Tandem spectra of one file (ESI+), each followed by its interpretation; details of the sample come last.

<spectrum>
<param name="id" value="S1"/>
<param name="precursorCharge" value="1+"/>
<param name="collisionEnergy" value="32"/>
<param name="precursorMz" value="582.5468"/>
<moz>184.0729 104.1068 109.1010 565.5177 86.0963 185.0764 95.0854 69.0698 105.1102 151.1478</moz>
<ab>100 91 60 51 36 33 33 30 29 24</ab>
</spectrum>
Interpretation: Precursor loses NH3 to 565.5177. By mass alone: 151.1478 C11H19+, 109.1010 C8H13+, 104.1068 C5H14NO+, 95.0854 C7H11+, 86.0963 C5H12N+, 69.0698 C5H9+. Possible markers: 104.1068 (choline). The spectrum may be mixed. RT = 7.6 min

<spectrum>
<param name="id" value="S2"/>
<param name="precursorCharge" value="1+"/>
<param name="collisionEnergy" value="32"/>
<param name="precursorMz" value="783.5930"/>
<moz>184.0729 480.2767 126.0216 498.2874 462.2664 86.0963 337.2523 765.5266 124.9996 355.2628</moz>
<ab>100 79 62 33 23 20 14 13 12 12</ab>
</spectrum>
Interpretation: By mass alone: 86.0963 C5H12N+. RT = 7.6 min

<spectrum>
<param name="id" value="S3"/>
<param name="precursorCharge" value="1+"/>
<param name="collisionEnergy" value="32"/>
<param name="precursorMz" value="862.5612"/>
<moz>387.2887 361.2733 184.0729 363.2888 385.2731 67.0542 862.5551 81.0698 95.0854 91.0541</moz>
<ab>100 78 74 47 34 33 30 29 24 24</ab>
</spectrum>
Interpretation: C48H81NO10P+; most likely C48H80NO10P as [M+H]+. No structure assigned. (p = 0.88). RT = 7.6 min.
Fragment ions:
  862.5551 precursor
  387.2887 C25H39O3+
  363.2888 C23H39O3+
  361.2733 C23H37O3+
  184.0729 C5H15NO4P+
  95.0854 C7H11+
  91.0541 C7H7+
  81.0698 C6H9+
  67.0542 C5H7+

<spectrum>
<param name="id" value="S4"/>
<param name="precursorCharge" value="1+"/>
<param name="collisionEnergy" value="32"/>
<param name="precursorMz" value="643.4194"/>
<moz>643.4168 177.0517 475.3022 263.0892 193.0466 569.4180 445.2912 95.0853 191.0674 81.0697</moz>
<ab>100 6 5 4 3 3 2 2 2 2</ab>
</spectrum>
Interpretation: C36H60NaO8+; most likely C36H60O8 as [M+Na]+. No structure assigned. Another ion of the same compound would help confirm this. (p = 0.77). RT = 7.6 min.
Fragment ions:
  643.4168 precursor
  193.0466 C8H10NaO4+
  191.0674 C9H12NaO3+
  177.0517 C8H10NaO3+
  95.0853 C7H11+
  81.0697 C6H9+

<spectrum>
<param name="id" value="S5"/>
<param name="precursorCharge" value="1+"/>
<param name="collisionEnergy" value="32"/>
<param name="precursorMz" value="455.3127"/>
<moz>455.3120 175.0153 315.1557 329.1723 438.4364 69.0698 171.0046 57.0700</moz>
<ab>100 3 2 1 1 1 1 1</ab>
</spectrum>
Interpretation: C27H44NaO4+; most likely C27H44O4 as [M+Na]+. No structure assigned. (p = 0.75). RT = 7.7 min.
Structure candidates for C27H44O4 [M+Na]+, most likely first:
  CC(C)CCCCCCCOC(=O)c1ccccc1C(=O)OCCCCCCC(C)C (9%)
  2-O-decyl 1-O-nonyl benzene-1,2-dicarboxylate, CCCCCCCCCCOC(=O)c1ccccc1C(=O)OCCCCCCCCC (8%)
  not listed (83%)
Fragment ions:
  455.3120 precursor
  329.1723 C18H26NaO4+ loss of C9H18
  315.1557 C17H24NaO4+ loss of C10H20
  69.0698 C5H9+
  57.0700 C4H9+

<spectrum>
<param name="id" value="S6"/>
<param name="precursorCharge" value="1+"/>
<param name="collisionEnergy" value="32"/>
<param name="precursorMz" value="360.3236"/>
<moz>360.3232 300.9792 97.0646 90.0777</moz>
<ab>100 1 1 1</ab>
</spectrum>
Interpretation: Ion formula C22H43NNaO+; adduct and structure open. Another ion of the same compound would help confirm this. RT = 7.7 min

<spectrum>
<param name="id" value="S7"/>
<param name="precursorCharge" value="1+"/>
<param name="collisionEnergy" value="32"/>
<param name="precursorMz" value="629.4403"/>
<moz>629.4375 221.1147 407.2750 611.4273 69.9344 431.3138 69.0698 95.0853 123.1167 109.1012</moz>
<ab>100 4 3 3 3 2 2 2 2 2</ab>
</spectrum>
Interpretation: C36H62NaO7+; most likely C36H62O7 as [M+Na]+. No structure assigned. Another ion of the same compound would help confirm this. (p = 0.88). RT = 7.7 min.
Fragment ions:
  629.4375 precursor
  611.4273 C36H60NaO6+ loss of H2O
  407.2750 C22H40NaO5+
  221.1147 C11H18NaO3+
  109.1012 C8H13+
  95.0853 C7H11+
  69.0698 C5H9+

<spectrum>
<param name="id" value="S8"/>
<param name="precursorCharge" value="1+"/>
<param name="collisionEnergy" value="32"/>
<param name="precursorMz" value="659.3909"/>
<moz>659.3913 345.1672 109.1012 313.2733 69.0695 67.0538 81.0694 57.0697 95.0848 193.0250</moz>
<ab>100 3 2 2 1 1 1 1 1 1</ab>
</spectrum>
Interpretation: C36H60KO8+; most likely C36H60O8 as [M+K]+. No structure assigned. Another ion of the same compound would help confirm this. (p = 0.76). RT = 7.7 min.
Fragment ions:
  659.3913 precursor
  313.2733 C19H37O3+
  193.0250 C8H10KO3+
  109.1012 C8H13+
  95.0848 C7H11+
  81.0694 C6H9+
  69.0695 C5H9+
  67.0538 C5H7+
  57.0697 C4H9+

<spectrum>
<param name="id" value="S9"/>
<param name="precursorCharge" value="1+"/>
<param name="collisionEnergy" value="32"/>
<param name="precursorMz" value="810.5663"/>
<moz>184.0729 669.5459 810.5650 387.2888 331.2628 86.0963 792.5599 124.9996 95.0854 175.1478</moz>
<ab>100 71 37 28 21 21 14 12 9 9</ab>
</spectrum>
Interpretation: Best ion formula, uncertain: C45H81NO9P+. (p = 0.74). RT = 7.7 min.
Fragment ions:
  810.5650 precursor
  669.5459 C43H73O5+ loss of C2H8NO4P
  387.2888 C25H39O3+
  331.2628 C22H35O2+
  184.0729 C5H15NO4P+
  175.1478 C13H19+
  124.9996 C2H6O4P+
  95.0854 C7H11+
  86.0963 C5H12N+

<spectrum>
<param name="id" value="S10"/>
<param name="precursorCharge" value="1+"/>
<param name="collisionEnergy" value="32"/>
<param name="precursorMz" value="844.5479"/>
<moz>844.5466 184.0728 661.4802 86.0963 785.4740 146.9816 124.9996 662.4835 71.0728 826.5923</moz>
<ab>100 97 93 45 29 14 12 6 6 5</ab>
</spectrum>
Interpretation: Best ion formula, uncertain: C46H80NNaO9P+. (p = 0.64). RT = 7.7 min.
Fragment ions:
  844.5466 precursor
  785.4740 C43H71NaO9P+ loss of C3H9N
  146.9816 C2H5NaO4P+
  86.0963 C5H12N+

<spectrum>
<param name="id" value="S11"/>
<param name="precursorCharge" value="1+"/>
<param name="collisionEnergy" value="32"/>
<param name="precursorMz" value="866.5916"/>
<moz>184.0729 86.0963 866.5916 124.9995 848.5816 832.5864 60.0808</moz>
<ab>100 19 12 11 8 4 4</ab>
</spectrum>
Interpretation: Tentatively the lipid PC 40:6;O2 (C48H84NO10P, [M+H]+). (p = 0.69). RT = 7.7 min.
Fragment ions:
  866.5916 precursor
  848.5816 C48H83NO9P+ loss of H2O
  184.0729 C5H15NO4P+
  124.9995 C2H6O4P+
  86.0963 C5H12N+

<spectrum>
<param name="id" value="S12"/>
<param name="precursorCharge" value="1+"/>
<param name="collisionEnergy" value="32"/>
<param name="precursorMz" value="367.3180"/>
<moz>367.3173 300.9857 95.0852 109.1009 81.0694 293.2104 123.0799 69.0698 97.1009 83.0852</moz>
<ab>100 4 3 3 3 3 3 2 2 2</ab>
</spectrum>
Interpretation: By mass alone: 109.1009 C8H13+, 97.1009 C7H13+, 95.0852 C7H11+, 83.0852 C6H11+, 81.0694 C6H9+, 69.0698 C5H9+. RT = 7.7 min

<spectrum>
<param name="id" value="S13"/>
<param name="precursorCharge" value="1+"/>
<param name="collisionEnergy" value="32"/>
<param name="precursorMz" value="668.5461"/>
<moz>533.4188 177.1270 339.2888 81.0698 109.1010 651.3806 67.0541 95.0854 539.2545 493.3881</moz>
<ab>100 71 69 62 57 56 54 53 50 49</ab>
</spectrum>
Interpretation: Best ion formula, uncertain: C39H74NO7+. (p = 0.58) The spectrum may be mixed. RT = 7.7 min.
Structure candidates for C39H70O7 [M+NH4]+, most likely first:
  calamistrin B, CCCCCCCCCCCCC(O)C1CCC(C(CC(O)CCCCCCCCCCCCC2=CC(C)OC2=O)OC(C)=O)O1 (39%)
  not listed (61%)
Fragment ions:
  493.3881 C30H53O5+ loss of C9H21NO2
  339.2888 C21H39O3+
  177.1270 C12H17O+
  109.1010 C8H13+
  95.0854 C7H11+
  81.0698 C6H9+
  67.0541 C5H7+

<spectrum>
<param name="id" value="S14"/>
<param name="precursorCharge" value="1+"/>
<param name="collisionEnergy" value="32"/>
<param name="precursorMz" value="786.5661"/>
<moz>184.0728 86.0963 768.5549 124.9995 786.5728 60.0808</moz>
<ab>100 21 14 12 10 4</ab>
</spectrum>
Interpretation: Best ion formula, uncertain: C43H81NO9P+. RT = 7.7 min.
Fragment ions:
  768.5549 C43H79NO8P+ loss of H2O
  184.0728 C5H15NO4P+
  124.9995 C2H6O4P+
  86.0963 C5H12N+
  60.0808 C3H10N+

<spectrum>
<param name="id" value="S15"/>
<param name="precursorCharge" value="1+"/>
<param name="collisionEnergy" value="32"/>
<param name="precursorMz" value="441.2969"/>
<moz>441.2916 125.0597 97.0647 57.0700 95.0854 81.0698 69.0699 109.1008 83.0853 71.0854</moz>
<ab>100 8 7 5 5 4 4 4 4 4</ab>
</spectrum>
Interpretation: By mass alone: 109.1008 C8H13+, 95.0854 C7H11+, 83.0853 C6H11+, 81.0698 C6H9+, 71.0854 C5H11+, 69.0699 C5H9+, 57.0700 C4H9+. RT = 7.7 min

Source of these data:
Organism or sample type: Mus musculus
MS platform: Thermo Q Exactive HF hybrid Orbitrap
Sample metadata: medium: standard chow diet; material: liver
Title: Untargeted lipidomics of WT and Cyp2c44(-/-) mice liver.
